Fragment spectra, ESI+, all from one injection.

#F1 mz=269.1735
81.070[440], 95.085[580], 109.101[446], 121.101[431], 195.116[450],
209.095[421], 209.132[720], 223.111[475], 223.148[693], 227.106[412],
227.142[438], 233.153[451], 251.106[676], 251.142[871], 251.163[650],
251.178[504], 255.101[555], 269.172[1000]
Mass differences fit H2O to 251.163, 2 H2O to 233.153. Peaks explained: 251.163 C15H23O3+, 95.085 C7H11+. Best ion formula, uncertain: C15H25O4+. RT = 1028 s

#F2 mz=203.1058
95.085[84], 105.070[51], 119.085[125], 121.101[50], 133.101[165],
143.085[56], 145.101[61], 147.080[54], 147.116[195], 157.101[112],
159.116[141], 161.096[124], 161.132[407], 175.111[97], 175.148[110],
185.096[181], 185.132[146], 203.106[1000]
Mass differences fit H2O to 185.096, C2H2O to 161.096, CO2 to 159.116, CH2O2 to 157.101. Main product ions: 185.096 C13H13O+, 147.116 C11H15+, 133.101 C10H13+. Composition C13H15O2+; not identified further. RT = 1045 s

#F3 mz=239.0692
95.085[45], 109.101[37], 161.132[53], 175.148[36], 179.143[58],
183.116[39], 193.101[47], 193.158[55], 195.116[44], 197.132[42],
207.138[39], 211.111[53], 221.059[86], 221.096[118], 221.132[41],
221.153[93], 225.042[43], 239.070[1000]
Mass differences fit H2O to 221.059. Small ions: 95.085 C7H11+. No formula scored well. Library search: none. RT = 1053 s

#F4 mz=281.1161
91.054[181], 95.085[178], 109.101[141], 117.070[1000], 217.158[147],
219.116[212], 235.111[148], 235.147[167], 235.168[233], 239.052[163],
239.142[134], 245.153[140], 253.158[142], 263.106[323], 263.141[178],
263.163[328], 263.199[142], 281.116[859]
Mass differences fit H2O to 263.106, CH2O2 to 235.111. Fragments: 263.106 C18H15O2+, 219.116 C17H15+, 117.070 C9H9+, 91.054 C7H7+. Composition C18H17O3+; not identified further. RT = 1055 s

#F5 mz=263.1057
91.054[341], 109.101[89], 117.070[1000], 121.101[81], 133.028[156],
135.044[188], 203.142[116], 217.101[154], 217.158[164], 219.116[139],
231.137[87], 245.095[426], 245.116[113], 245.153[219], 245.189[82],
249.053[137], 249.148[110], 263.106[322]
Mass differences fit H2O to 245.095, CO2 to 219.116, CH2O2 to 217.101. Fragments: 245.095 C18H13O+, 117.070 C9H9+, 91.054 C7H7+. Best ion formula, uncertain: C18H15O2+. RT = 1056 s

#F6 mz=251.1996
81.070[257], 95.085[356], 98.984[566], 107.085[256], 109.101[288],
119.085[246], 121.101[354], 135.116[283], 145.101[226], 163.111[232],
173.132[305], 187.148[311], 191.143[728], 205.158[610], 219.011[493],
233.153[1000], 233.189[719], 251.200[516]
Mass differences fit H2O to 233.189, C2H6O to 205.158. Main product ions: 233.189 C16H25O+, 205.158 C14H21O+, 191.143 C13H19O+, 95.085 C7H11+. Ion C16H27O2+, likely [M+H]+ of C16H26O2; structure open. RT = 1079 s

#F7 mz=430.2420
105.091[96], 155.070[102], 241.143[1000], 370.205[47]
Tentatively CC(C)(COC(=O)C1CCCCC1C(=O)O)COC(=O)C1CCCCC1C(=O)O or a related isomer (C21H32O8, [M+NH4]+). RT = 1085 s.
Ranked candidates for C21H32O8 [M+NH4]+: CC(C)(COC(=O)C1CCCCC1C(=O)O)COC(=O)C1CCCCC1C(=O)O (0.39) | not listed (0.61)

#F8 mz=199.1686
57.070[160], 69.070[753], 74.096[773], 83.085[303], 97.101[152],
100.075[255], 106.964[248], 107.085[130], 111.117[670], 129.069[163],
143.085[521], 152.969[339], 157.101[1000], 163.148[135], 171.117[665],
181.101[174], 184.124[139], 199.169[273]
Mass differences fit 2 H2O to 163.148. Assigned ions: 163.148 C12H19+, 111.117 C8H15+, 97.101 C7H13+, 83.085 C6H11+, 69.070 C5H9+, 57.070 C4H9+. Composition C12H23O2+; not identified further. RT = 1088 s

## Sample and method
Instrument: Q Exactive HF
Preparation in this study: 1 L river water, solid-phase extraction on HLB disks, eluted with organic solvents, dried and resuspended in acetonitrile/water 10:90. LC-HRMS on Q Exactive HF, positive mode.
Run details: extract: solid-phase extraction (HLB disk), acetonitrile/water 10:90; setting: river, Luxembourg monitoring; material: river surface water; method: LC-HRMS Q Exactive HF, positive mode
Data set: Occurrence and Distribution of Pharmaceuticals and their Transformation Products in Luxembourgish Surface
